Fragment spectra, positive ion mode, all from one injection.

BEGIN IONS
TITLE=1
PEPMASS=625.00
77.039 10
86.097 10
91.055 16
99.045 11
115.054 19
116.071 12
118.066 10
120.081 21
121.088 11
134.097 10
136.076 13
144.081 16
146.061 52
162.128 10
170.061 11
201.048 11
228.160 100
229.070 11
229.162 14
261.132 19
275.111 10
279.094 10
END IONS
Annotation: Reads as inorganic or metal-containing ion. This scan alone may not settle the call. tR 162 s.

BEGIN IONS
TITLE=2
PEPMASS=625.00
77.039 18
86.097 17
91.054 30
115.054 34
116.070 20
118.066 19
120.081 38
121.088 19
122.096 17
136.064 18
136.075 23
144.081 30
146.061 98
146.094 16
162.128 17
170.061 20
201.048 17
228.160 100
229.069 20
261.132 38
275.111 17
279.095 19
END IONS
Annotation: Reads as inorganic or metal-containing ion. This scan alone may not settle the call. tR 162 s.

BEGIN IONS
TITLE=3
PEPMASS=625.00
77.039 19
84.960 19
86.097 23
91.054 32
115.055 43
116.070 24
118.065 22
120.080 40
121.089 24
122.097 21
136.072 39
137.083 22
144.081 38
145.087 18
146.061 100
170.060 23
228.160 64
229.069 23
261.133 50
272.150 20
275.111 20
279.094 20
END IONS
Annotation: Reads as inorganic or metal-containing ion. This scan alone may not settle the call. tR 162 s.

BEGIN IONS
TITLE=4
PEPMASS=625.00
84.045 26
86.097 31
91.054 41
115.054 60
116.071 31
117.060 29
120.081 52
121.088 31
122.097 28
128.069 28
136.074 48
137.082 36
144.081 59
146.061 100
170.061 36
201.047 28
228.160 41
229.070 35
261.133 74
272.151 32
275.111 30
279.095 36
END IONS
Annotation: Reads as inorganic or metal-containing ion. This scan alone may not settle the call. tR 162 s.

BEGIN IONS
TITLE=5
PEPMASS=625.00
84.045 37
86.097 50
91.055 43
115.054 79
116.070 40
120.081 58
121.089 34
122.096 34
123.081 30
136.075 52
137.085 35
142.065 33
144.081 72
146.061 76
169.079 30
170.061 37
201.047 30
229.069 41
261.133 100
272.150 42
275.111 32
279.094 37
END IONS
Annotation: Reads as inorganic or metal-containing ion. This scan alone may not settle the call. tR 163 s.

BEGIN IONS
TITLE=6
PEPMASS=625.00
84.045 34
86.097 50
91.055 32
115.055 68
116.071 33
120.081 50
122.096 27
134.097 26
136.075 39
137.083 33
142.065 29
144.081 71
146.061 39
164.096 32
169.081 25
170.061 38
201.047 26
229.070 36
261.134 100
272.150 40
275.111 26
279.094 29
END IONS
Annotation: Reads as inorganic or metal-containing ion. This scan alone may not settle the call. tR 163 s.

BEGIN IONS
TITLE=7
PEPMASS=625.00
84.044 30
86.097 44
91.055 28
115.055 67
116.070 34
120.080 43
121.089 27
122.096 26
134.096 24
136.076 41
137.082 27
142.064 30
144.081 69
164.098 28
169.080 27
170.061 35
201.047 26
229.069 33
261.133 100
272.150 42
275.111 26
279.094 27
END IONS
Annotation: Reads as inorganic or metal-containing ion. This scan alone may not settle the call. tR 163 s.

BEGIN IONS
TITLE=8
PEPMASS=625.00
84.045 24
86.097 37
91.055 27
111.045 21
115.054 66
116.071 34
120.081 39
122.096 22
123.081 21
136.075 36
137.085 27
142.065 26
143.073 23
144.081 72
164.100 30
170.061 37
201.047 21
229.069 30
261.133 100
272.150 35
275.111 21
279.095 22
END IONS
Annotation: Reads as inorganic or metal-containing ion. This scan alone may not settle the call. tR 164 s.

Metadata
Source given for the study: cover crops
Setting: hydroponic
Material: root exudate
Method: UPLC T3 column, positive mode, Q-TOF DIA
Title: CoverCrop RootExudates LCMS/MS DIA
